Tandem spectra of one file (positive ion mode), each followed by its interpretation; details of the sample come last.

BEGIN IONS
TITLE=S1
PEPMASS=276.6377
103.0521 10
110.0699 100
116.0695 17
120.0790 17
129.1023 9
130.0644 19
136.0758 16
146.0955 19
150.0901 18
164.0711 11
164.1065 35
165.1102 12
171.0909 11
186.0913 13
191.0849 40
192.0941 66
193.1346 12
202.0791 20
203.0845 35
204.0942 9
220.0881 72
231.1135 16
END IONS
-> Formula: undetermined. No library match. Observed at 195 s.

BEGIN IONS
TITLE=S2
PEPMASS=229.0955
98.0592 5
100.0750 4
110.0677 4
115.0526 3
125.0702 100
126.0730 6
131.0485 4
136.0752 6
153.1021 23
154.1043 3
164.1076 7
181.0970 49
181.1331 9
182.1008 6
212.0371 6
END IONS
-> Ranked ion formulas (unconfirmed): C13H13N2O2+ (score 0.51, explains 62%). If C13H13N2O2+: assigned ions: 136.0752 C8H10NO+, 125.0702 C6H9N2O+, 98.0592 C5H8NO+. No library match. Observed at 165 s.

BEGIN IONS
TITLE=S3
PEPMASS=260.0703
98.0588 28 C5H8NO+
106.0644 23 C7H8N+
110.0699 30
120.0804 23
128.0701 23 C6H10NO2+
129.1017 25
133.0098 84 C8H5S+
134.0592 26 C8H8NO+
143.0718 30
144.0797 21 C10H10N+
153.0689 24 C12H9+
154.1215 30
170.0963 89 C12H12N+
171.0916 45
172.0751 23 C11H10NO+
174.0365 24 C10H8NS+
175.0869 25
199.1216 38
200.1264 22
242.0629 100 C14H12NOS+
243.1119 28
244.1663 31
END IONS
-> Ion C14H14NO2S+, likely [M+H]+ of C14H13NO2S; structure open. A better scan would help confirm this. Confidence 0.83. Observed at 179 s.
Structure candidates for C14H13NO2S [M+H]+, most likely first: O=C(O)c1nc(CC2CC2)sc1-c1ccccc1: 0.46; O=C(O)c1sc(CC2CC2)nc1-c1ccccc1: 0.06; CC1CC1c1nc(-c2ccccc2)c(C(=O)O)s1: 0.06; other: 0.42

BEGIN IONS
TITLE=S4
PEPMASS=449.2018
102.0534 5 C4H8NO2+
104.0518 100 C4H10NS+
110.0705 24 C5H8N3+
116.0695 69 C5H10NO2+
117.0726 5
129.1013 7 C6H13N2O+
130.0492 6 C5H8NO3+
130.0857 39 C6H12NO2+
136.0742 5 C8H10NO+
141.0645 13 C6H9N2O2+
147.0749 8 C5H11N2O3+
157.0963 16 C7H13N2O2+
175.1076 35 C7H15N2O3+
183.1489 12 C10H19N2O+
185.0919 60 C8H13N2O3+
193.1326 8 C11H17N2O+
199.1074 6 C9H15N2O3+
203.1024 35 C8H15N2O4+
211.1438 5 C11H19N2O2+
244.1273 7 C10H18N3O4+
247.1114 35
316.1328 14 C13H22N3O4S+
END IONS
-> Tentatively CSCCC(NC(=O)C(NC(=O)C(N)C(C)O)C(C)O)C(=O)N1CCCC1C(=O)O or a related isomer (C18H32N4O7S, [M+H]+). Class: Carboxylic acids and derivatives. Confidence 0.57. Observed at 193 s.
Structure candidates for C18H32N4O7S [M+H]+, most likely first: CSCCC(NC(=O)C(NC(=O)C(N)C(C)O)C(C)O)C(=O)N1CCCC1C(=O)O: 0.57; other: 0.43

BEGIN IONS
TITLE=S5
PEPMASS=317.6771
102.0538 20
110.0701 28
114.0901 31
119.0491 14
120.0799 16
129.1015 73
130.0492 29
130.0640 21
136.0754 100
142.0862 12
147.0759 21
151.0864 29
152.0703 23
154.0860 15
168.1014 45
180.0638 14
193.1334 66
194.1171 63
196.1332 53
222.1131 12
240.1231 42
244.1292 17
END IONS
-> Fragments with one fitting formula: 102.0538 C4H8NO2+. Formula: undetermined. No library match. Observed at 187 s.

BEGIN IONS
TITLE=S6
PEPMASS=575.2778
110.0705 18 C5H8N3+
115.0854 11 C5H11N2O+
120.0797 71
129.1013 12 C6H13N2O+
195.1135 13
215.1383 17 C10H19N2O3+
216.0980 14
217.0817 13
217.1326 91 C13H17N2O+
218.1364 12
226.1184 41 C10H16N3O3+
234.1079 14 C8H16N3O5+
235.1189 12
245.1285 78
266.1250 11
314.1717 48
331.1608 78
332.1648 11
363.1769 15
428.2134 100
429.2156 20
575.2815 79 C27H39N6O8+ precursor
END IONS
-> Likely NC(=O)CCC(NC(=O)C1CCCN1C(=O)C1CCCN1C(=O)C(N)Cc1ccccc1)C(=O)NC(CO)C(=O)O or a close isomer (C27H38N6O8, [M+H]+). Class: Polypeptides. Confidence 0.75. Observed at 201 s.
Structure candidates for C27H38N6O8 [M+H]+, most likely first: NC(=O)CCC(NC(=O)C1CCCN1C(=O)C1CCCN1C(=O)C(N)Cc1ccccc1)C(=O)NC(CO)C(=O)O: 0.75; other: 0.25

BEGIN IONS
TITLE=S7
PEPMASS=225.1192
96.0801 6 C6H10N+
98.0591 4
100.0745 14 C5H10NO+
106.0646 3
108.0798 6 C7H10N+
122.0957 5 C8H12N+
123.0919 4
124.0749 5 C7H10NO+
125.0701 100 C6H9N2O+
134.0965 6 C9H12N+
136.0751 11 C8H10NO+
150.0914 10 C9H12NO+
151.1223 17 C9H15N2+
152.0703 4
153.0645 3
153.1018 22 C8H13N2O+
158.0272 4
162.0922 5 C10H12NO+
179.1179 19 C10H15N2O+
181.0969 36 C9H13N2O2+
181.1327 4 C10H17N2O+
197.1288 8 C10H17N2O2+
END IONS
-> Composition C11H17N2O3+; not identified further. A better scan would help confirm this. Confidence 0.90. Observed at 194 s.

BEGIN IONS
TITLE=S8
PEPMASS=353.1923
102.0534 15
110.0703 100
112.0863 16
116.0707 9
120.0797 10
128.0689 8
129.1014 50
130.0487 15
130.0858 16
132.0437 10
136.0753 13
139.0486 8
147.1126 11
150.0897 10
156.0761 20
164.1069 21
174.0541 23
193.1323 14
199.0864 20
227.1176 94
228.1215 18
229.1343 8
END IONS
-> Fragments with one fitting formula: 116.0707 C5H10NO2+, 102.0534 C4H8NO2+. Formula: undetermined. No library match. Observed at 196 s.

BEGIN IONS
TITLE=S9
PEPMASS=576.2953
110.0699 8 C5H8N3+
120.0798 15
215.1382 12 C10H19N2O3+
217.1328 53 C13H17N2O+
218.1364 7
226.1186 12
245.1285 58
246.1320 9
266.1243 12
314.1712 67
315.1548 8
315.1732 14
331.1610 41
332.1636 8
363.1777 13
405.7233 7
419.7188 19
420.2202 8 C20H30N5O5+
428.2139 59
429.2176 13
468.2461 7
576.2969 100 C28H42N5O8+ precursor
END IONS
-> Best ion formula, uncertain: C28H42N5O8+. A better scan would help confirm this. Confidence 0.73. Observed at 204 s.

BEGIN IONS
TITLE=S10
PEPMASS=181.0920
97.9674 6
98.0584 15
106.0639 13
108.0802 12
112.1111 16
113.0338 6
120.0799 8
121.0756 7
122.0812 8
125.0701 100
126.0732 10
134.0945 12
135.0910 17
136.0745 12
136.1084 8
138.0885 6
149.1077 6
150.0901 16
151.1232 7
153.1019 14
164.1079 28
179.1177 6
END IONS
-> Fragments with one fitting formula: 112.1111 C7H14N+. Formula: undetermined. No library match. Observed at 202 s.

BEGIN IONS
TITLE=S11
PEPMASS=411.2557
116.0697 20 C5H10NO2+
171.1489 9 C9H19N2O+
213.1230 100 C10H17N2O3+
214.1264 10
END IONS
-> Likely CC(C)C(N)C(=O)NC(C(=O)N1CCCC1C(=O)N1CCCC1C(=O)O)C(C)C or a close isomer (C20H34N4O5, [M+H]+). Class: Polypeptides. Confidence 0.78. Observed at 188 s.
Structure candidates for C20H34N4O5 [M+H]+, most likely first: CC(C)C(N)C(=O)NC(C(=O)N1CCCC1C(=O)N1CCCC1C(=O)O)C(C)C: 0.78; other: 0.22

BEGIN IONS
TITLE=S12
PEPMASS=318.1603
102.0535 29 C4H8NO2+
110.0703 76 C5H8N3+
114.0538 16 C5H8NO2+
116.0693 30 C5H10NO2+
120.0800 100
129.1018 54 C6H13N2O+
130.0497 16 C5H8NO3+
130.0641 17 C9H8N+
130.0849 17 C6H12NO2+
136.0755 29 C8H10NO+
140.0698 20 C7H10NO2+
142.0856 26 C7H12NO2+
147.1127 17 C6H15N2O2+
162.0922 20 C10H12NO+
173.1279 23 C8H17N2O2+
181.0982 15 C9H13N2O2+
194.1174 43 C11H16NO2+
197.1280 20 C10H17N2O2+
206.1290 41 C11H16N3O+
244.1664 19 C11H22N3O3+
290.1503 30
300.1687 24
END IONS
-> Best ion formula, uncertain: C13H24N3O6+. This spectrum alone may not be enough to confirm it. Confidence 0.54. Observed at 205 s.
Structure candidates for C13H23N3O6 [M+H]+, most likely first: Val-Glu-Ala, CC(NC(=O)C(CCC(=O)O)NC(=O)C(N)C(C)C)C(=O)O: 0.20; Val-Ala-Glu, CC(NC(=O)C(N)C(C)C)C(=O)NC(CCC(=O)O)C(=O)O: 0.03; other: 0.77

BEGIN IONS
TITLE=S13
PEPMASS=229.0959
98.0589 3
125.0702 100 C6H9N2O+
126.0734 6
130.0647 3
143.0725 5
153.1017 20 C8H13N2O+
158.0967 7
168.0805 3
181.0969 59 C9H13N2O2+
182.0995 8
212.0367 4
END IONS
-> Tentatively cyclo(methionylpropyl), CSCCC1NC(=O)C2CCCN2C1=O or a related isomer (C10H16N2O2S, [M+H]+). Confidence 0.56. Observed at 198 s.
Structure candidates for C10H16N2O2S [M+H]+, most likely first: cyclo(methionylpropyl), CSCCC1NC(=O)C2CCCN2C1=O: 0.56; other: 0.44

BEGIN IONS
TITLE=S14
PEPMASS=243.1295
103.0536 5 C8H7+
110.0701 17
118.0642 55 C8H8N+
119.0670 5
120.0800 14
122.0948 4
127.0853 8 C6H11N2O+
129.0653 8 C5H9N2O2+
130.0645 24 C9H8N+
145.0762 7 C9H9N2+
148.1104 4 C10H14N+
155.0601 12 C10H7N2+
156.0671 4
157.0753 22 C10H9N2+
158.0824 6
165.0774 4
194.1179 12
197.1274 5 C10H17N2O2+
199.1221 10
209.1075 8
226.1336 100
227.1367 17
END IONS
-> Ion C11H19N2O4+, likely [M+H]+ of C11H18N2O4; structure open. A better scan would help confirm this. Confidence 0.76. Observed at 206 s.

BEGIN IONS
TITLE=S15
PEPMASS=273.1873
110.0701 20 C5H8N3+
112.0860 12 C5H10N3+
115.0860 6 C5H11N2O+
120.0798 15
130.0649 3
130.0861 15 C6H12NO2+
136.1116 4 C9H14N+
150.0908 31 C9H12NO+
155.0810 4
164.1070 100 C10H14NO+
165.1108 13
172.1081 37 C7H14N3O2+
173.1124 4
176.1075 13 C11H14NO+
193.1337 37 C11H17N2O+
194.1364 5
214.1438 10 C11H20NO3+
256.1649 5 C12H22N3O3+
END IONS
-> Best ion formula, uncertain: C12H25N4O3+. A better scan would help confirm this. Confidence 0.57. Observed at 171 s.

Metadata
Species: Photorhabdus or Xenorhabdus
Instrument: impact
Preparation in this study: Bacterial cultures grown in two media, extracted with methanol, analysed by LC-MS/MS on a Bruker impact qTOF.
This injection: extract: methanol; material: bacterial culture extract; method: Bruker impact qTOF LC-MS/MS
Project: PhotoXeno Thai screen
